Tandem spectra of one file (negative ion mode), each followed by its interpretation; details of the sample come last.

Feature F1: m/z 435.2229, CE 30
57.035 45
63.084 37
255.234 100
Best ion formula, uncertain: C20H35O10-. Another ion of the same compound would help confirm this. The spectrum may be mixed. It comes off at 20.4 min.
Assigned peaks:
- 255.234: C16H31O2-
- 57.035: C3H5O-

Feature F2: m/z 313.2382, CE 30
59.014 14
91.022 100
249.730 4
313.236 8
Best ion formula, uncertain: C18H33O4-. This scan alone may not settle the call. Much of the strong signal is not assigned to this ion. The spectrum may be mixed. It comes off at 20.4 min.

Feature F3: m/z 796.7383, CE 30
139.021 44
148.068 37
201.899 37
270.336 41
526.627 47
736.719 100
Probably Cer 47:0;O3, C47H95NO4, as [M+CH3COO]-. Much of the strong signal is not assigned to this ion. It comes off at 20.4 min.

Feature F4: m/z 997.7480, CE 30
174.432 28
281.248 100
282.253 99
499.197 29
Best ion formula, uncertain: C64H101O8-. This scan alone may not settle the call. Much of the strong signal is not assigned to this ion. It comes off at 20.4 min.

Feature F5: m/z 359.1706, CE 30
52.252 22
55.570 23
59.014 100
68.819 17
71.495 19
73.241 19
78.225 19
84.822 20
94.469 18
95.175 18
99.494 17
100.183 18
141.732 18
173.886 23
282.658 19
The ion is C17H27O8-. This scan alone may not settle the call. Much of the strong signal is not assigned to this ion. The spectrum may be mixed. It comes off at 20.4 min.

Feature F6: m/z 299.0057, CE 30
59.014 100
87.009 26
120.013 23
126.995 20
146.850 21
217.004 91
Not annotated. The spectrum may be mixed. It comes off at 20.4 min.

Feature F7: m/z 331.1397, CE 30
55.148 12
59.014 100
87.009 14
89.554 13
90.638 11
The ion is C15H23O8-. The spectrum may be mixed. It comes off at 20.5 min.
Assigned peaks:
- 87.009: C3H3O3-
- 59.014: C2H3O2-

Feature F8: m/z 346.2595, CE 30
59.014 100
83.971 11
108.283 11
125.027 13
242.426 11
The ion is C18H36NO5-. It comes off at 20.5 min.
Assigned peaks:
- 59.014: C2H3O2-

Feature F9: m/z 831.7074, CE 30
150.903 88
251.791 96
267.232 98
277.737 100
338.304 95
Best ion formula, uncertain: C52H95O7-. Much of the strong signal is not assigned to this ion. It comes off at 20.5 min.

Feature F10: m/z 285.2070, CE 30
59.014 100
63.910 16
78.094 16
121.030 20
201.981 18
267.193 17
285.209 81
The ion is C16H29O4-. This scan alone may not settle the call. The spectrum may be mixed. It comes off at 20.5 min.
Assigned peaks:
- 285.209: precursor
- 121.030: C7H5O2-
- 59.014: C2H3O2-

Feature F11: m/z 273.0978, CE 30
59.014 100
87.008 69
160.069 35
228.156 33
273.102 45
Ion C12H17O7-, likely [M-H]- of C12H18O7; structure open. The spectrum may be mixed. It comes off at 20.5 min.
Assigned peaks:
- 87.008: C3H3O3-
- 59.014: C2H3O2-

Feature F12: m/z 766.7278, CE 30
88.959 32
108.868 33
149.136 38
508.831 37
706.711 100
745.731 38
Best ion formula, uncertain: C48H96NO5-. Much of the strong signal is not assigned to this ion. It comes off at 20.5 min.

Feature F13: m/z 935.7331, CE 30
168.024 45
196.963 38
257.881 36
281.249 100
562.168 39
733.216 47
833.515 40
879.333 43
Best ion formula, uncertain: C59H99O8-. It comes off at 20.6 min.

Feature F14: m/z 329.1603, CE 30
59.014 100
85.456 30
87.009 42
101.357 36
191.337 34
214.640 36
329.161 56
Best ion formula, uncertain: C16H25O7-. This scan alone may not settle the call. It comes off at 20.6 min.
Assigned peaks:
- 329.161: precursor
- 87.009: C3H3O3-
- 59.014: C2H3O2-

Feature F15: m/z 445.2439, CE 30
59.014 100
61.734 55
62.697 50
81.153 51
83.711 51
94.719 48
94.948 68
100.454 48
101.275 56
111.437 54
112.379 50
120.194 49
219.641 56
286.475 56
Best ion formula, uncertain: C22H37O9-. Another ion of the same compound would help confirm this. Much of the strong signal is not assigned to this ion. The spectrum may be mixed. It comes off at 20.6 min.

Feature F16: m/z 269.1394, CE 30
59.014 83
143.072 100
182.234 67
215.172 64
Best ion formula, uncertain: C14H21O5-. This scan alone may not settle the call. The spectrum may be mixed. It comes off at 20.7 min.
Assigned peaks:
- 143.072: C7H11O3-
- 59.014: C2H3O2-

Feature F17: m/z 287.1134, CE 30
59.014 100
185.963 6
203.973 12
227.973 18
Best ion formula, uncertain: C13H19O7-. The spectrum may be mixed. It comes off at 20.8 min.
Assigned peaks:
- 59.014: C2H3O2-

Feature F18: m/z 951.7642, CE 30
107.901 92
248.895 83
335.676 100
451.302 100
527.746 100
Best ion formula, uncertain: C60H103O8-. Much of the strong signal is not assigned to this ion. It comes off at 20.8 min.

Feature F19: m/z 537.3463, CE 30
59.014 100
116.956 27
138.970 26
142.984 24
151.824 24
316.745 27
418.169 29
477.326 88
Mass differences fit C2H4O2 to 477.326. It comes off at 20.8 min.

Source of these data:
Sample origin: Caenorhabditis elegans
Mass spectrometer: Thermo Orbitrap ID-X Tribrid
Time: day 1 adult
Genotype: wild type
Method: negative mode lipidomics, C18
Material: whole worms (day 1 adults)
Medium: NGM plates with OP50, 51 mM NaCl
Sample metadata: sample source: C.Elegans tissue
Project: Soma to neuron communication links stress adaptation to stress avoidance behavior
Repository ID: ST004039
